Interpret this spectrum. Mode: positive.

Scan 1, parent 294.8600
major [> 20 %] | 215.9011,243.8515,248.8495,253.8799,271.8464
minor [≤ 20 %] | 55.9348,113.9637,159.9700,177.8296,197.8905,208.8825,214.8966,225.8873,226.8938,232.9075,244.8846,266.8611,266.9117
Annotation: Likely inorganic or metal-containing ion. (p = 0.80). Retention time: 12.3 min.

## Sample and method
Species: Homo sapiens
Mass spectrometer: Q Exactive
Preparation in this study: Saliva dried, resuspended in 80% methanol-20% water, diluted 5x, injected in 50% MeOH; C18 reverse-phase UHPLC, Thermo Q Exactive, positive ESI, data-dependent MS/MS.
Extract: 80% methanol
Time: 12:00 h
Material: saliva
Data set: SEED - Saliva Dataset
Keywords: saliva, human, SEED
MassIVE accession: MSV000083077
